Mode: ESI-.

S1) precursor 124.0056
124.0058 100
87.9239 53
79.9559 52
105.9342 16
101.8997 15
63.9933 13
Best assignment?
Likely inorganic or metal-containing ion. The spectrum may be mixed. Retention 15.3 min. CE 35.

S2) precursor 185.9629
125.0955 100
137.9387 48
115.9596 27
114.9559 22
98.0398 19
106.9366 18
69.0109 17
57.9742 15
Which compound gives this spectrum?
Likely inorganic or metal-containing ion. Retention 14.5 min. CE 35.

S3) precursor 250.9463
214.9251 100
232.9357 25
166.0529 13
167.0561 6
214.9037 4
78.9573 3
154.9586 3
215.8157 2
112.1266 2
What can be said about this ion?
Likely inorganic or metal-containing ion. Retention 14.4 min. CE 35.

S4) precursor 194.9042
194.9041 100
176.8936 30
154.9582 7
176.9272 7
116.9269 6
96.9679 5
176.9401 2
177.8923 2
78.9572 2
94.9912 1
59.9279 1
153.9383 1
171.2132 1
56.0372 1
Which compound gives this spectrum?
Likely inorganic or metal-containing ion. Retention 14.7 min. CE 35.

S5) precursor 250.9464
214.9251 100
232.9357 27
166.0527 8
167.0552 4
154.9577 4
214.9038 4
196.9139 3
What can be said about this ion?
Likely inorganic or metal-containing ion. Retention 14.9 min. CE 35.

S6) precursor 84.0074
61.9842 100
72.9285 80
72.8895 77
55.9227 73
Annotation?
Likely inorganic or metal-containing ion. Retention 15.0 min. CE 35.

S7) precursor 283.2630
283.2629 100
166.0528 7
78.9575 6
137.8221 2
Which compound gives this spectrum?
Composition C18H35O2-; not identified further. Retention 14.8 min. CE 35.

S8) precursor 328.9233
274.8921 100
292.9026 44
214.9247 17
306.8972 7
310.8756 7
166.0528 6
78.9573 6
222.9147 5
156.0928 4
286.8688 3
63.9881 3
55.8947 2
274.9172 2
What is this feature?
Likely inorganic or metal-containing ion. Retention 14.6 min. CE 35.

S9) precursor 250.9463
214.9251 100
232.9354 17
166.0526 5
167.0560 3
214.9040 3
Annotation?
Likely inorganic or metal-containing ion. Retention 15.3 min. CE 35.

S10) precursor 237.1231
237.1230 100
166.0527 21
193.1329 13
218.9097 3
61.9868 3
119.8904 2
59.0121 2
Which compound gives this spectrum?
Tentative composition C12H17N2O3-. A better scan would help confirm this. Retention 15.2 min. CE 35.

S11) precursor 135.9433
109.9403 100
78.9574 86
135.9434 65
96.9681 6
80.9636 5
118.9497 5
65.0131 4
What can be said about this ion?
Likely inorganic or metal-containing ion. Retention 14.5 min. CE 35.

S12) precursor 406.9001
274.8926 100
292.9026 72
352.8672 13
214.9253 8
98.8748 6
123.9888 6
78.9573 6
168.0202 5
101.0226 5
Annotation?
Likely inorganic or metal-containing ion. Retention 14.6 min. CE 35.

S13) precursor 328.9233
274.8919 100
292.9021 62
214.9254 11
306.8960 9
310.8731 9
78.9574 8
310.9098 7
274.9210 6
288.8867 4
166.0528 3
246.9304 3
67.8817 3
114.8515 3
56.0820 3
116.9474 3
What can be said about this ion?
Likely inorganic or metal-containing ion. Retention 15.0 min. CE 35.

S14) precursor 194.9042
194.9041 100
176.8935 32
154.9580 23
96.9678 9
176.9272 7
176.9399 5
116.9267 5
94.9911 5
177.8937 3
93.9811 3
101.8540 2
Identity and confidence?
Likely inorganic or metal-containing ion. Retention 15.1 min. CE 35.

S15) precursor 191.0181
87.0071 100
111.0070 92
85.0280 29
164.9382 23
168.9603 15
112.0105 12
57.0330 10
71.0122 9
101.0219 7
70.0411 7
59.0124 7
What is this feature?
Tentative composition C6H7O7-. This spectrum alone may not be enough to confirm it. Much of the strong signal is not assigned to this ion. Retention 15.1 min. CE 35.

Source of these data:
Source: Mus musculus
Instrument: Thermo Q Exactive Orbitrap
Sample metadata: treatment: 13C-glucose infusion of dam for 3 hours; genotype: wild type dam; material: fetal brain; health: normal pregnancy (euglycemic); time: embryonic day 18
Study: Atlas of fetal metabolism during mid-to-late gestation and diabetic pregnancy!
